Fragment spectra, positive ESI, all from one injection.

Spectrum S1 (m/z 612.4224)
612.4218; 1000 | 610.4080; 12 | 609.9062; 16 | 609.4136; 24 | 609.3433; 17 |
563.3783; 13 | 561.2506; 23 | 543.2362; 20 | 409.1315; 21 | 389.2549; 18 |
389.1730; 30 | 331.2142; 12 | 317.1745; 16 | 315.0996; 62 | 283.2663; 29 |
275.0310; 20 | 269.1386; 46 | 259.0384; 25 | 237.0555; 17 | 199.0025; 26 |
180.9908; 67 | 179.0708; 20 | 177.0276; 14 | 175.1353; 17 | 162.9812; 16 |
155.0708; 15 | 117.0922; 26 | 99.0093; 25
Low-mass fragments fit 99.0093 C4H3O3+. Formula: undetermined. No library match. tR 8.3 min.

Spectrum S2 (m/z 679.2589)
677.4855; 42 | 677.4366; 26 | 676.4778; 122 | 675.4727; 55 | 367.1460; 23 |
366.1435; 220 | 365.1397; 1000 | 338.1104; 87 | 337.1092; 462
Formula candidates: C33H43O15+, score 0.18; C40H39O10+, score 0.11. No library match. tR 8.3 min.

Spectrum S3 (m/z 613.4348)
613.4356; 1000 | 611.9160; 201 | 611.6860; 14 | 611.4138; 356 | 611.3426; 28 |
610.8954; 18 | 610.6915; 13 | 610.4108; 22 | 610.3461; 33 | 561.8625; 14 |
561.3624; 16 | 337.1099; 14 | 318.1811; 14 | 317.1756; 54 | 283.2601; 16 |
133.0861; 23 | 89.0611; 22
Ion formula C32H62NaO9+; adduct and structure open. Another ion of the same compound would help confirm this. tR 8.6 min.

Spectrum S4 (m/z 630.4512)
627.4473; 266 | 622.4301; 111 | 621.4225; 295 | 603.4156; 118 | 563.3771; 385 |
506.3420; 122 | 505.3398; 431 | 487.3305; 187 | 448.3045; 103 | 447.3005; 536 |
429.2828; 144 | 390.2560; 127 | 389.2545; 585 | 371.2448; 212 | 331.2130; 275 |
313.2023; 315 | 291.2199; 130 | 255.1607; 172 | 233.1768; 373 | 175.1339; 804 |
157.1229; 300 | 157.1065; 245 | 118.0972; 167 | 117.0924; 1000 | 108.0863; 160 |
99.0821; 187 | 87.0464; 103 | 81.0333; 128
Tentative composition C32H65NNaO9+. Another ion of the same compound would help confirm this. Confidence 0.51. tR 8.6 min.

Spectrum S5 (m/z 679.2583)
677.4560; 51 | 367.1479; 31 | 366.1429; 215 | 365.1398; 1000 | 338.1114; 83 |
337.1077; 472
Formula candidates: C40H39O10+, score 0.15. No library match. tR 8.7 min.

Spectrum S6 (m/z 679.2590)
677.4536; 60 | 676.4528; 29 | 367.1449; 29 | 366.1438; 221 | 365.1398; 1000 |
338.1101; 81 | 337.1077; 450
Formula candidates: C31H44NaO15+, score 0.09. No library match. tR 8.7 min.

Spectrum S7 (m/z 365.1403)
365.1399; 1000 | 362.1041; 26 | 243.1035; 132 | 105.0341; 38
Tentative composition C22H21O5+. Confidence 0.63. tR 8.8 min.

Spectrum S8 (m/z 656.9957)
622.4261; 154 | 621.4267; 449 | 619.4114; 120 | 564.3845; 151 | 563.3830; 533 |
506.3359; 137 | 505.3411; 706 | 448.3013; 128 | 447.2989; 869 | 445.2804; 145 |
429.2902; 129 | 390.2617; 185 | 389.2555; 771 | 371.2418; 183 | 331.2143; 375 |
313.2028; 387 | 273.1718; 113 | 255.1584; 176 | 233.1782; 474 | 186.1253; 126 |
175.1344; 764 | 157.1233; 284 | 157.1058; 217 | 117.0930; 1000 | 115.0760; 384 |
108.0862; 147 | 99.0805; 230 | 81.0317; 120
Formula: undetermined. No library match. tR 8.8 min.

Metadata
Source: Homo sapiens
MS platform: maXis
Preparation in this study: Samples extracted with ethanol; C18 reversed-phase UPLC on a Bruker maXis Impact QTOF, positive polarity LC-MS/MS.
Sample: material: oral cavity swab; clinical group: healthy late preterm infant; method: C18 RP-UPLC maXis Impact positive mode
